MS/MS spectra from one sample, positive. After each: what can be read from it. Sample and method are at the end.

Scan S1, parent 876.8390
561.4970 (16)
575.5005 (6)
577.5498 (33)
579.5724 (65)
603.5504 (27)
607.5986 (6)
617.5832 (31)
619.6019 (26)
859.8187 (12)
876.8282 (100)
Best ion formula, uncertain: C56H110NO5+. Retention 671 s.
Peaks: 579.5724 C38H75O3+; 607.5986 C40H79O3+; 617.5832 C41H77O3+; 619.6019 C41H79O3+; 876.8282 C56H110NO5+ precursor

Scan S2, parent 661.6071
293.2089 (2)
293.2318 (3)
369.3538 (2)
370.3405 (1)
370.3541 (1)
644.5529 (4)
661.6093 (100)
Best ion formula, uncertain: C41H82NaO4+. Another ion of the same compound would help confirm this. Retention 581 s.

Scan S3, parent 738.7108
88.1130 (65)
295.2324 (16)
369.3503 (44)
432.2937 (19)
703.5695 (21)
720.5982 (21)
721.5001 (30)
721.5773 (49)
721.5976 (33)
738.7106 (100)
Best ion formula, uncertain: C50H92NO2+. Retention 667 s.

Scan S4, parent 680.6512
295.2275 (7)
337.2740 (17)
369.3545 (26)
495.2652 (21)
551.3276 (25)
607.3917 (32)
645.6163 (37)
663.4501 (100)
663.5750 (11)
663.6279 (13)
Mass differences fit NH3 to 663.6279, H2O + NH3 to 645.6163. Retention 570 s.

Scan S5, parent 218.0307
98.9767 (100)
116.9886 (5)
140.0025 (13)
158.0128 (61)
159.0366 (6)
Reads as calcium adduct ion (CaC6H12NO5+). Retention 691 s.

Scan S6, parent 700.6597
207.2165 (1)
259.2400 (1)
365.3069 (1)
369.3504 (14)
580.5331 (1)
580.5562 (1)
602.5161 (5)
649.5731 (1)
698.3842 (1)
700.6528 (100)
Tentatively the lipid Cer 44:1;O2 (C44H87NO3, [M+Na]+). Another ion of the same compound would help confirm this. Retention 562 s.
Peaks: 365.3069 C23H41O3+; 700.6528 C44H87NNaO3+ precursor

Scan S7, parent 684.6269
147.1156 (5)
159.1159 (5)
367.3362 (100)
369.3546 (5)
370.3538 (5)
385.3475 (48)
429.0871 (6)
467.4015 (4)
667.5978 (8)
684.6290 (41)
Best ion formula, uncertain: C45H82NO3+. Retention 583 s.
Peaks: 159.1159 C12H15+; 367.3362 C27H43+; 385.3475 C27H45O+; 684.6290 C45H82NO3+ precursor
Chance of each structure for C45H78O3 [M+NH4]+: CCCCCCCCC=CCCCCCCCC(=O)OC1CC(O)CC2=CCC3C4CCC(C(C)CCCC(C)C)C4(C)CCC3C21C (17%); CCCCCCCCC=CCCCCCCCC(=O)OC1CCC2(C)C(=CC(O)C3C2CCC2(C)C(C(C)CCCC(C)C)CCC32)C1 (12%); CCCCCCCCC=CCCCCCCCC(=O)OC1C=C2CC(O)CCC2(C)C2CCC3(C)C(C(C)CCCC(C)C)CCC3C12 (10%); other (61%)

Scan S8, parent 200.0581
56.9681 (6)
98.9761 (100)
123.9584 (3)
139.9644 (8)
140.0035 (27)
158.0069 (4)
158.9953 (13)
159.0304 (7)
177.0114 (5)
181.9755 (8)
Reads as calcium adduct ion (CaC7H14NO3+). Retention 690 s.

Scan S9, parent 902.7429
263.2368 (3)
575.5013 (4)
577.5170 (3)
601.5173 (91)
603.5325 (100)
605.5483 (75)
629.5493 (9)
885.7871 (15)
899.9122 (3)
Best ion formula, uncertain: C55H100NO8+. Retention 643 s.
Peaks: 575.5013 C37H67O4+; 601.5173 C39H69O4+; 603.5325 C39H71O4+; 605.5483 C39H73O4+; 629.5493 C41H73O4+

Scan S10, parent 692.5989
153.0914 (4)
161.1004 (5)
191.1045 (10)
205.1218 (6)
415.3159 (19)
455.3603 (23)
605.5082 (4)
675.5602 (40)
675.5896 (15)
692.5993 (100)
Best ion formula, uncertain: C46H78NO3+. This scan alone may not settle the call. Retention 591 s.

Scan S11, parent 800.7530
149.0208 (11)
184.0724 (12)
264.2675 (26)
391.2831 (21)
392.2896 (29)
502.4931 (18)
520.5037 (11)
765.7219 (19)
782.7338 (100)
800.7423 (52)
Tentatively the lipid Cer 52:4;O3 (C52H97NO4, [M+H]+). This scan alone may not settle the call. Retention 570 s.
Peaks: 184.0724 C9H12O4+•; 264.2675 C18H34N+; 391.2831 C24H39O4+; 782.7338 C52H96NO3+ (H2O lost); 800.7423 C52H98NO4+ precursor

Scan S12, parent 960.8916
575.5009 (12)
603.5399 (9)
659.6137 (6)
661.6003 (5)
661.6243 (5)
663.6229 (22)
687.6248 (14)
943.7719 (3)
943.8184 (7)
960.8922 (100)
Composition C61H118NO6+; not identified further. This scan alone may not settle the call. Retention 687 s.

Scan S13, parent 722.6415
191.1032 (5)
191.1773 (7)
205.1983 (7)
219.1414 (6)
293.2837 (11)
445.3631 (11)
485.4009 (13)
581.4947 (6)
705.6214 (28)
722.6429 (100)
Best ion formula, uncertain: C48H84NO3+. This scan alone may not settle the call. Retention 626 s.
Peaks: 293.2837 C20H37O+; 485.4009 C32H53O3+; 581.4947 C39H65O3+ (C9H19N lost); 705.6214 C48H81O3+ (NH3 lost); 722.6429 C48H84NO3+ precursor
Chance of each structure for C48H80O3 [M+NH4]+: CCCCCCCCCCCCCCCCCCCC(=O)Oc1cc2c(c(C)c1C)OC(C)(CCC=C(C)CCC=C(C)CCC=C(C)C)CC2 (in silico) (11%); other (89%)

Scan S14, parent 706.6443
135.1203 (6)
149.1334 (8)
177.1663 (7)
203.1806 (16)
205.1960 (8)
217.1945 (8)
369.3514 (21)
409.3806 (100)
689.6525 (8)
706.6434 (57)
Low-mass fragments fit 149.1334 C11H17+. Tentative formulas, best first: C43H84N3O4+ (60% of fragment height); C48H84NO2+ (60% of fragment height). Retention 652 s.

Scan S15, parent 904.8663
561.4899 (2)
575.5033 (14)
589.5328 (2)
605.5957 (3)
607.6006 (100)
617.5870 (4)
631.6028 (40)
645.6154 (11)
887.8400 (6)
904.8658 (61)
Likely formula C58H110O5 ([M+NH4]+, ion C58H114NO5+). Retention 686 s.
Peaks: 607.6006 C40H79O3+; 631.6028 C42H79O3+; 645.6154 C43H81O3+; 887.8400 C58H111O5+ (NH3 lost); 904.8658 C58H114NO5+ precursor

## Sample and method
Run type: pooled QC
Dataset: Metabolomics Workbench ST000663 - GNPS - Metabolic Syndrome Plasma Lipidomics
